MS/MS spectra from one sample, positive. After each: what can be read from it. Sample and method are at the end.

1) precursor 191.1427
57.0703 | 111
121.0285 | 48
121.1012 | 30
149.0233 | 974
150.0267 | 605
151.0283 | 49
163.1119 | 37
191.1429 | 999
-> Best ion formula, uncertain: C13H19O+. This spectrum alone may not be enough to confirm it. Some main peaks are unassigned, so the spectrum may be mixed. tR 635 s.

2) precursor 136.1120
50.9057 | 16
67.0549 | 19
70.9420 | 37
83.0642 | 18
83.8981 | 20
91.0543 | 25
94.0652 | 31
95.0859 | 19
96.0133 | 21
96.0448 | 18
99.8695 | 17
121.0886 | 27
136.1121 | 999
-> Composition C9H14N+; not identified further. tR 643 s.

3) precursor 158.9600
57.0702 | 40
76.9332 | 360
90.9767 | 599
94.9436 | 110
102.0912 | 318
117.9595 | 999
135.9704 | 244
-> Reads as inorganic or metal-containing ion. tR 623 s.

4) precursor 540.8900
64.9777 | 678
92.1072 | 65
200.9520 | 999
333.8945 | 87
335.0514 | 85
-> Reads as inorganic or metal-containing ion. tR 626 s.

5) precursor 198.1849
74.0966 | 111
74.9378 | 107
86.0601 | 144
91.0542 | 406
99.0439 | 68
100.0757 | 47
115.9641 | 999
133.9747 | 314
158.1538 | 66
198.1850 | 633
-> Best ion formula, uncertain: C12H24NO+. Some main peaks are unassigned, so the spectrum may be mixed. tR 627 s.

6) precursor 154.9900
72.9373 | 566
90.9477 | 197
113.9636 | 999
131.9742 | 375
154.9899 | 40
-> Reads as inorganic or metal-containing ion. tR 636 s.

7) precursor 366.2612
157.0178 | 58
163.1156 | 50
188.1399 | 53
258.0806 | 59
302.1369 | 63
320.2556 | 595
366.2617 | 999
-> Best ion formula, uncertain: C19H37NNaO4+. tR 626 s.
Peaks:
  320.2556 C18H35NNaO2+ (loss of CH2O2)
  366.2617 C19H37NNaO4+ (precursor)

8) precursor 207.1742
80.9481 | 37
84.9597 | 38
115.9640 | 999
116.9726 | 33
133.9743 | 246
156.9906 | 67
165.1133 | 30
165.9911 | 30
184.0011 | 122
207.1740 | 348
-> Best ion formula, uncertain: C14H23O+. This spectrum alone may not be enough to confirm it. Some main peaks are unassigned, so the spectrum may be mixed. tR 638 s.

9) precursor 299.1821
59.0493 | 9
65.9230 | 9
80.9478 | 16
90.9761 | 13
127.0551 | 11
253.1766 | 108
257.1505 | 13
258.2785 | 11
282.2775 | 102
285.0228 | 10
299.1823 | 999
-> Composition C14H28NaO5+; not identified further. This ion alone may not settle the call. tR 627 s.

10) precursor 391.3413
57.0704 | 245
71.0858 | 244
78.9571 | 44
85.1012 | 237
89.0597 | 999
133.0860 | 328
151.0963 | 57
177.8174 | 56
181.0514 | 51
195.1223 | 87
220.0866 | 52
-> Tentatively 2-[2-[2-(2-tetradecoxyethoxy)ethoxy]ethoxy]ethanol, CCCCCCCCCCCCCCOCCOCCOCCOCCO or a related isomer (C22H46O5, [M+H]+). Likely class: Organooxygen compounds. tR 648 s.
Peaks:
  57.0704 C4H9+
  71.0858 C5H11+
  85.1012 C6H13+
  151.0963 C6H15O4+
  195.1223 C8H19O5+ (loss of C14H28)
Chance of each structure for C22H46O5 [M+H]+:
  0.49 2-[2-[2-(2-tetradecoxyethoxy)ethoxy]ethoxy]ethanol, CCCCCCCCCCCCCCOCCOCCOCCOCCO
  0.51 none of these

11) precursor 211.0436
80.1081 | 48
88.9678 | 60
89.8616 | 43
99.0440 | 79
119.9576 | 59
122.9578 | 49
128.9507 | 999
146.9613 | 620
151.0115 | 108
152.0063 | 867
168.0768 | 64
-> Reads as inorganic or metal-containing ion. tR 642 s.

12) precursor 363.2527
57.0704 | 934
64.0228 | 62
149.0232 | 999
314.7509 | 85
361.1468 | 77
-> Tentatively Diheptyl phthalate, CCCCCCCOC(=O)c1ccccc1C(=O)OCCCCCCC or a related isomer (C22H34O4, [M+H]+). Likely class: Benzene and substituted derivatives. tR 650 s.
Peaks:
  57.0704 C4H9+
  149.0232 C8H5O3+
Chance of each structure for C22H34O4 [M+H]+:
  0.26 Diisoheptyl phthalate, CC(C)CCCCOC(=O)c1ccccc1C(=O)OCCCCC(C)C
  0.22 Diheptyl phthalate, CCCCCCCOC(=O)c1ccccc1C(=O)OCCCCCCC
  0.52 none of these

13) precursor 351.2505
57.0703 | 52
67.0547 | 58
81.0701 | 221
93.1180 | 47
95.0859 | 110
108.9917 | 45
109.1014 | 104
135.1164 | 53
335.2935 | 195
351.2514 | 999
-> Best ion formula, uncertain: C19H36NaO4+. This ion alone may not settle the call. tR 642 s.
Peaks:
  57.0703 C4H9+
  67.0547 C5H7+
  81.0701 C6H9+
  95.0859 C7H11+
  109.1014 C8H13+
  135.1164 C10H15+
  351.2514 C19H36NaO4+ (precursor)

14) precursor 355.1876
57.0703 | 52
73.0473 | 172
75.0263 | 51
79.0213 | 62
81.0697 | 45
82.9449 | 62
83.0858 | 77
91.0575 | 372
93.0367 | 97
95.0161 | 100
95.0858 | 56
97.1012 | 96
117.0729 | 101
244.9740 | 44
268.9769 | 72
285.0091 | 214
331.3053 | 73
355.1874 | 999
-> Best ion formula, uncertain: C20H28NaO4+. tR 635 s.

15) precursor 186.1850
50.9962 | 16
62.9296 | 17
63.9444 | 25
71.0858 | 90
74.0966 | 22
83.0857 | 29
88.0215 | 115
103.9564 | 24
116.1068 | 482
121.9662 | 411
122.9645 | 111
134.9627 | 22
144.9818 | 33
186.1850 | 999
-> Likely formula C11H23NO ([M+H]+, ion C11H24NO+). tR 627 s.

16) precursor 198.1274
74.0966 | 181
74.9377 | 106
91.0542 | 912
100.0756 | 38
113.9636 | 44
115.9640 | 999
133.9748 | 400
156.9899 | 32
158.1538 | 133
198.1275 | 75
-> Composition C14H16N+; not identified further. Some main peaks are unassigned, so the spectrum may be mixed. tR 632 s.

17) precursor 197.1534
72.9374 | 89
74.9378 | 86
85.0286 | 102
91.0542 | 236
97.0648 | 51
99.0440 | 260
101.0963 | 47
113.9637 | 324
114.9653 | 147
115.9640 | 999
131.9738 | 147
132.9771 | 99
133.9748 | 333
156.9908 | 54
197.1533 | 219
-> Best ion formula, uncertain: C12H21O2+. Some main peaks are unassigned, so the spectrum may be mixed. tR 626 s.

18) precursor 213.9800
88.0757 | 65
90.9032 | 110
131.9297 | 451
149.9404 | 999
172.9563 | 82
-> Reads as inorganic or metal-containing ion. tR 637 s.

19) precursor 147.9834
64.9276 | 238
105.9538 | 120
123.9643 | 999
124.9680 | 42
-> Reads as inorganic or metal-containing ion. tR 624 s.

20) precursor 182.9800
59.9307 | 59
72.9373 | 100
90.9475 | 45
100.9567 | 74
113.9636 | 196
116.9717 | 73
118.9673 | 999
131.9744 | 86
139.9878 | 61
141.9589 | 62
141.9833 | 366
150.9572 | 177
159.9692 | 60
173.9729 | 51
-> Reads as inorganic or metal-containing ion. tR 650 s.

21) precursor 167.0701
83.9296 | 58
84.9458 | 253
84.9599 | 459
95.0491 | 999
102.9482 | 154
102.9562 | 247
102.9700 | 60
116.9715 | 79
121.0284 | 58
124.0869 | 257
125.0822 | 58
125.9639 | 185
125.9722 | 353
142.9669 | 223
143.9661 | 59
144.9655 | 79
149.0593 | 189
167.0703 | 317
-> Tentatively 4-ethoxybenzoic acid, CCOc1ccc(C(=O)O)cc1 or a related isomer (C9H10O3, [M+H]+). Some main peaks are unassigned, so the spectrum may be mixed. tR 628 s.

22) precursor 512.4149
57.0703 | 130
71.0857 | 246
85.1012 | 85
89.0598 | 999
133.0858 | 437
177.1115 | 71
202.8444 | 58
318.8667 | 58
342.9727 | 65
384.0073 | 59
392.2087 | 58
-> Likely Dodecylheptaglycol, CCCCCCCCCCCCOCCOCCOCCOCCOCCOCCOCCO or a close isomer (C26H54O8, [M+NH4]+). Likely class: Organooxygen compounds. tR 640 s.
Peaks:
  57.0703 C4H9+
  71.0857 C5H11+
  85.1012 C6H13+
  89.0598 C4H9O2+
  133.0858 C6H13O3+
  177.1115 C8H17O4+
Chance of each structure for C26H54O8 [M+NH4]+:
  0.72 Dodecylheptaglycol, CCCCCCCCCCCCOCCOCCOCCOCCOCCOCCOCCO
  0.28 none of these

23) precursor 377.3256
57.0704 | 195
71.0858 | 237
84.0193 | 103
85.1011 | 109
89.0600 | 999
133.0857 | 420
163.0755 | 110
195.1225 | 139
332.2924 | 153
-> Tentatively 2-[2-[2-(2-tridecoxyethoxy)ethoxy]ethoxy]ethanol, CCCCCCCCCCCCCOCCOCCOCCOCCO or a related isomer (C21H44O5, [M+H]+). Likely class: Organooxygen compounds. tR 644 s.
Peaks:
  57.0704 C4H9+
  71.0858 C5H11+
  85.1011 C6H13+
  195.1225 C8H19O5+ (loss of C13H26)
Chance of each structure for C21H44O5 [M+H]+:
  0.34 2-[2-[2-(2-tridecoxyethoxy)ethoxy]ethoxy]ethanol, CCCCCCCCCCCCCOCCOCCOCCOCCO
  0.66 none of these

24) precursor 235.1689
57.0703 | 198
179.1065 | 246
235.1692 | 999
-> Tentatively 3,5-Ditert-butyl-4-hydroxybenzaldehyde, CC(C)(C)c1cc(C=O)cc(C(C)(C)C)c1O or a related isomer (C15H22O2, [M+H]+). tR 632 s.
Peaks:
  57.0703 C4H9+ (loss of C11H14O2)
  179.1065 C11H15O2+ (loss of C4H8)
  235.1692 C15H23O2+ (precursor)
Chance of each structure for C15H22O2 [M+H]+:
  0.44 3,5-Ditert-butyl-4-hydroxybenzaldehyde, CC(C)(C)c1cc(C=O)cc(C(C)(C)C)c1O
  0.06 3,5-Di-tert-butylsalicylaldehyde, CC(C)(C)c1cc(C=O)c(O)c(C(C)(C)C)c1
  0.50 none of these

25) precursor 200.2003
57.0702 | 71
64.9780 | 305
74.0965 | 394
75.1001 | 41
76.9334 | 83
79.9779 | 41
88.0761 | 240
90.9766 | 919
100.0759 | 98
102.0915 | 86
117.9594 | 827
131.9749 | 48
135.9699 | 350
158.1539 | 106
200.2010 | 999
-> Likely formula C12H25NO ([M+H]+, ion C12H26NO+). Some main peaks are unassigned, so the spectrum may be mixed. tR 630 s.

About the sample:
Mass spectrometer: Q Exactive
Sample metadata: run type: blank
Title: ONR Primary - Rat - fecal
